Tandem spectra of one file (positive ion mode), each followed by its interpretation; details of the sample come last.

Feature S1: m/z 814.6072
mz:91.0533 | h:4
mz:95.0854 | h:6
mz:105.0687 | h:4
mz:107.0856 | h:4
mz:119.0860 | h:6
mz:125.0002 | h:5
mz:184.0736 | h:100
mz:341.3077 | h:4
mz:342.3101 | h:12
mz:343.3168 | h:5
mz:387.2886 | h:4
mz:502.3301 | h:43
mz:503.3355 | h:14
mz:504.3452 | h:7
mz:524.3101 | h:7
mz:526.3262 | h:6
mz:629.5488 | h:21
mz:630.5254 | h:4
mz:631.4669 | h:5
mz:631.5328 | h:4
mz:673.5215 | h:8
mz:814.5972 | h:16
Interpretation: Fragments with one fitting formula: 119.0860 C9H11+, 95.0854 C7H11+. Formula: undetermined. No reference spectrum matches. Retention time: 17.7 min.

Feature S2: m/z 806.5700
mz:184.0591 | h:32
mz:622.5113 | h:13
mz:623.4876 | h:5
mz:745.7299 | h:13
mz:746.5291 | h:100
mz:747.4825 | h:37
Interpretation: Tentative composition C46H81NO8P+. A better scan would help confirm this. Retention time: 17.7 min.
Peak formulas, by exact mass: m/z 746.5291 C44H75O7P+•

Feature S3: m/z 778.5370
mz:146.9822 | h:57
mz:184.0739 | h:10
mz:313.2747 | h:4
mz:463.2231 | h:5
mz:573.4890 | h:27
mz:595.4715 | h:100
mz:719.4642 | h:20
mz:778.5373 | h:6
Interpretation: Tentative composition C42H78NNaO8P+. Likely class: Glycerophospholipids. Retention time: 17.9 min.
Peak formulas, by exact mass: m/z 778.5373 precursor | m/z 719.4642 C39H69NaO8P+ | m/z 573.4890 C37H65O4+ | m/z 463.2231 C23H37NaO6P+ | m/z 146.9822 C2H5NaO4P+

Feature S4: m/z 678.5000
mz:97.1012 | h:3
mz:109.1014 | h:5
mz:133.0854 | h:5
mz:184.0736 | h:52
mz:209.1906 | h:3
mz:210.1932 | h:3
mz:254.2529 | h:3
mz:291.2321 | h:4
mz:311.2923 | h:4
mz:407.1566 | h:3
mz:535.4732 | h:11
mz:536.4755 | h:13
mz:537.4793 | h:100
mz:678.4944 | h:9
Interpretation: Neutral losses: C2H8NO4P to 537.4793. Fragments with one fitting formula: 109.1014 C8H13+. Formula: undetermined. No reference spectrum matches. Retention time: 18.0 min.

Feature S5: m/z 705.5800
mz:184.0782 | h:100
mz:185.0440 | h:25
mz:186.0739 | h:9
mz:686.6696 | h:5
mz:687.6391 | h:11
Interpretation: Tentative composition C40H82O7P+. A better scan would help confirm this. Much of the strong signal is not assigned to this ion. Retention time: 18.2 min.

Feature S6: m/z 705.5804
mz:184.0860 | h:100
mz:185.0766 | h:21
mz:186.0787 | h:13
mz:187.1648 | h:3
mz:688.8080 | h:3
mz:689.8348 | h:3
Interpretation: Tentative composition C40H82O7P+. A better scan would help confirm this. Retention time: 18.3 min.

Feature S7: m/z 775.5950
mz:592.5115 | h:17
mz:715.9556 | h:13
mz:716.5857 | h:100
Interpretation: Likely the lipid PC 34:2 (C42H80NO8P, [M+NH4]+). Retention time: 19.3 min.
Peak formulas, by exact mass: m/z 592.5115 C40H66NO2+

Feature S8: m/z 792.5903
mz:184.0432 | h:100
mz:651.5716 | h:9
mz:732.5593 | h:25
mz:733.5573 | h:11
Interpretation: Tentative composition C46H83NO7P+. A better scan would help confirm this. Retention time: 19.4 min.
Peak formulas, by exact mass: m/z 733.5573 C44H78O6P+ | m/z 651.5716 C44H75O3+

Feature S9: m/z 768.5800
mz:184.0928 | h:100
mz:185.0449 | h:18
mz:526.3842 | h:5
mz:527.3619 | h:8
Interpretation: Tentative composition C44H81NO7P+. What was isolated is the M+2 isotope of that ion. Retention time: 19.6 min.

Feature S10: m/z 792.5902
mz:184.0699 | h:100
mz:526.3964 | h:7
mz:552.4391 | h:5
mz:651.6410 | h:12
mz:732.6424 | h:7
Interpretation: Tentative composition C46H83NO7P+. Retention time: 19.7 min.

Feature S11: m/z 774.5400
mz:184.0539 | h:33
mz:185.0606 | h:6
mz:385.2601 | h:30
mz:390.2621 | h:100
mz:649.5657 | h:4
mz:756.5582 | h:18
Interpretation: Tentative composition C45H77NO7P+. A better scan would help confirm this. Retention time: 19.9 min.

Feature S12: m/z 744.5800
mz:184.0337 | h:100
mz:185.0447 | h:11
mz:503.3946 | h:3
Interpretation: Tentative composition C42H81NO7P+. What was isolated is the M+2 isotope of that ion. Retention time: 20.1 min.

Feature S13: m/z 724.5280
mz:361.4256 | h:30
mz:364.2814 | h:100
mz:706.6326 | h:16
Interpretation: Tentative composition C41H75NO7P+. A better scan would help confirm this. Retention time: 20.2 min.

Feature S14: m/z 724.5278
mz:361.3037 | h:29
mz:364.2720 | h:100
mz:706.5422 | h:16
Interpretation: Tentative composition C41H75NO7P+. A better scan would help confirm this. Retention time: 20.3 min.

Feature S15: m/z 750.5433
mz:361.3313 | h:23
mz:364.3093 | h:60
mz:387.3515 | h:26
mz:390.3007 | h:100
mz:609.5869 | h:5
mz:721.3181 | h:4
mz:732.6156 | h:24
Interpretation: The ion is C43H77NO7P+. A better scan would help confirm this. Retention time: 20.3 min.
Peak formulas, by exact mass: m/z 390.3007 C24H40NO3+ | m/z 387.3515 C26H45NO+• | m/z 361.3313 C21H45O4+

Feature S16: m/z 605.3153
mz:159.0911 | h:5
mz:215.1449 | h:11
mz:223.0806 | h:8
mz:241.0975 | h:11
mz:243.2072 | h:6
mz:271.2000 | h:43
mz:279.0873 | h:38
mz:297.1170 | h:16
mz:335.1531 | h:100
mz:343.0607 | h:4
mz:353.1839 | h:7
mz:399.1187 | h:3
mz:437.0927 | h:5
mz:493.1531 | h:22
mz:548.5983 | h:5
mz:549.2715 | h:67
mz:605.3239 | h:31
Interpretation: The ion is C33H51O6P2+. A better scan would help confirm this. Retention time: 20.4 min.

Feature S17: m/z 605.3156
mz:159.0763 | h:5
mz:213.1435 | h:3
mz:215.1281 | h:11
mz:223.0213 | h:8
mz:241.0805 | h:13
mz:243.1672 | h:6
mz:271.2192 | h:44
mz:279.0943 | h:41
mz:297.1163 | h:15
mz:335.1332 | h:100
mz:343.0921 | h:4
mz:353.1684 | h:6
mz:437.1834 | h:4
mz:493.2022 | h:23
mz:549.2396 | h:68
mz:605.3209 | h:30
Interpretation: [M+H]+ of C33H50O6P2, probably Bis (2,4-di-tert-butylphenyl) pentaerythritol diphosphite, CC(C)(C)c1ccc(OP2OCC3(CO2)COP(Oc2ccc(C(C)(C)C)cc2C(C)(C)C)OC3)c(C(C)(C)C)c1. Likely class: Benzene and substituted derivatives. A better scan would help confirm this. Retention time: 20.5 min.
Structure candidates for C33H50O6P2 [M+H]+, most likely first: Bis (2,4-di-tert-butylphenyl) pentaerythritol diphosphite, CC(C)(C)c1ccc(OP2OCC3(CO2)COP(Oc2ccc(C(C)(C)C)cc2C(C)(C)C)OC3)c(C(C)(C)C)c1 73% | other 27%

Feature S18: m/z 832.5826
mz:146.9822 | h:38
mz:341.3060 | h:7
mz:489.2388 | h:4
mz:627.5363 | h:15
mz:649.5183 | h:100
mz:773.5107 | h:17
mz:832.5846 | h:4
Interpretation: A weak lead: PC 38:4, C46H84NO8P, [M+Na]+. Retention time: 20.6 min.
Peak formulas, by exact mass: m/z 832.5846 precursor | m/z 773.5107 C43H75NaO8P+ | m/z 627.5363 C41H71O4+ | m/z 341.3060 C21H41O3+ | m/z 146.9822 C2H5NaO4P+

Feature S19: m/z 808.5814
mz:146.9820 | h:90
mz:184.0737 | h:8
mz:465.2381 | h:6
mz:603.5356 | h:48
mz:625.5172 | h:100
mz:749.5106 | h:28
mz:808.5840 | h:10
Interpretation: Ion C44H84NNaO8P+, likely [M+Na]+ of C44H84NO8P; structure open. Likely class: Glycerophospholipids. Retention time: 21.0 min.
Peak formulas, by exact mass: m/z 808.5840 precursor | m/z 749.5106 C41H75NaO8P+ | m/z 465.2381 C23H39NaO6P+ | m/z 146.9820 C2H5NaO4P+

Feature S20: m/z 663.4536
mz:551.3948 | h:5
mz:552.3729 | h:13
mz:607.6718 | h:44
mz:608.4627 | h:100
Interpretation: The ion is C42H64O4P+. A better scan would help confirm this. Much of the strong signal is not assigned to this ion. Retention time: 21.1 min.

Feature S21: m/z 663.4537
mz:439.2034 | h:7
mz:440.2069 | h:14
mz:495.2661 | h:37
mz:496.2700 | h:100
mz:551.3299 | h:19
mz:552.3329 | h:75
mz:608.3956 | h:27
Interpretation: [M+H]+ of C42H63O4P, probably Tris(2,4-di-tert-butylphenyl)phosphate, CC(C)(C)c1ccc(OP(=O)(Oc2ccc(C(C)(C)C)cc2C(C)(C)C)Oc2ccc(C(C)(C)C)cc2C(C)(C)C)c(C(C)(C)C)c1. Retention time: 21.3 min.

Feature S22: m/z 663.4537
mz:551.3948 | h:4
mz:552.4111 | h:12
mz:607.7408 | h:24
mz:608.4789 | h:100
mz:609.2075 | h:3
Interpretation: The ion is C42H64O4P+. A better scan would help confirm this. Retention time: 21.3 min.

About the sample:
Instrument: LTQ Velos ETD
Preparation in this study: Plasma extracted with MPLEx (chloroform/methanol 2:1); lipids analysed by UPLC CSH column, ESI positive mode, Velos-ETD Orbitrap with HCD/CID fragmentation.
Method: LC-MS/MS lipidomics, positive mode
Run type: pooled QC
Dataset: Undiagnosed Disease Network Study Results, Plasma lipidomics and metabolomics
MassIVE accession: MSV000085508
